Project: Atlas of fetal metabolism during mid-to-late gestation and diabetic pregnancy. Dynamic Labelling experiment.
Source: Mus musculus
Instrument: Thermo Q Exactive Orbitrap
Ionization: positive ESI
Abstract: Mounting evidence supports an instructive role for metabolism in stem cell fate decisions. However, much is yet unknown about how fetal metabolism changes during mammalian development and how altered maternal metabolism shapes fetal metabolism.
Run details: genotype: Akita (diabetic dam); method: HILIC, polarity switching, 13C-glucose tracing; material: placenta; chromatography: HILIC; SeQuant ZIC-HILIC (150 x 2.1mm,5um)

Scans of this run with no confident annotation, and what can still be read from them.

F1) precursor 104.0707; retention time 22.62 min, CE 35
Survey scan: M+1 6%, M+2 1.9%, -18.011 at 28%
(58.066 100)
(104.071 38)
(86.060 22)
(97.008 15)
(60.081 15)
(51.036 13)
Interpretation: Likely formula C4H9NO2 ([M+H]+, ion C4H10NO2+).
Peaks:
58.066: C3H8N+ (CH2O2 lost)
60.081: C3H10N+ (CO2 lost)
86.060: C4H8NO+ (H2O lost)
104.071: precursor
Structure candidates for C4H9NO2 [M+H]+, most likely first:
23% N-Ethylglycine, CCNCC(=O)O
3% 3-amino-1-hydroxybutan-2-one, CC(N)C(=O)CO
3% Dimethylglycine, CN(C)CC(=O)O
71% something else

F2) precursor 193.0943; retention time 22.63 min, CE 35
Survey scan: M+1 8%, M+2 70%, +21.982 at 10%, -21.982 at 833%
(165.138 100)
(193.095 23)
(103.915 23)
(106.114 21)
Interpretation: Composition C8H14N2NaO2+; not identified further. This ion alone may not settle the call. Some main peaks are unassigned, so the spectrum may be mixed.

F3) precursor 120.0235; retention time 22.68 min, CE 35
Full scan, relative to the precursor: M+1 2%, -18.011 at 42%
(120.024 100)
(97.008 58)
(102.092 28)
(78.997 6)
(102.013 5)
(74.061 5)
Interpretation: Formula: undetermined. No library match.

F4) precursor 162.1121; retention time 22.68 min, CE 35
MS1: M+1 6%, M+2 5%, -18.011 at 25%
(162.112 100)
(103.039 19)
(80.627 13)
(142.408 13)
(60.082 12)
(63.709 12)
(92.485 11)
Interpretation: Composition C7H16NO3+; not identified further. A better scan would help confirm this.

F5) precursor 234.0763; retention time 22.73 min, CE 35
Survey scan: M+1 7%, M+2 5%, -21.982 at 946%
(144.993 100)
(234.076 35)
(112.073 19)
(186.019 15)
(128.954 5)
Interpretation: Tentatively C[N+](C)(CCO)CCCS(=O)(=O)[O-] (C7H17NO4S, [M+Na]+).
Peaks:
112.073: C4H11NNaO+
144.993: C3H6NaO3S+ (C4H11NO lost)
234.076: precursor
Structure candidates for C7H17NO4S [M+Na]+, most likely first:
53% C[N+](C)(CCO)CCCS(=O)(=O)[O-]
47% something else

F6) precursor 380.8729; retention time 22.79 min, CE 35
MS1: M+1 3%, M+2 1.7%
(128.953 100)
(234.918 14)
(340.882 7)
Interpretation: Likely inorganic or metal-containing ion.

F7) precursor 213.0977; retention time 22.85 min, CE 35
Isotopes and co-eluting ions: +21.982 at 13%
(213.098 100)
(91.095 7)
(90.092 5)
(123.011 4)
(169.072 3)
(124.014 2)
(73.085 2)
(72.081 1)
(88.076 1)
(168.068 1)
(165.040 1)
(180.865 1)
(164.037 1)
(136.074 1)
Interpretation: Composition C7H18NO4S+; not identified further. The selected precursor is its M+1 isotope peak.

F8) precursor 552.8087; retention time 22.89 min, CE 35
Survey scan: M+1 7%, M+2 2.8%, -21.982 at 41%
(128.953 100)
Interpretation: Likely inorganic or metal-containing ion.
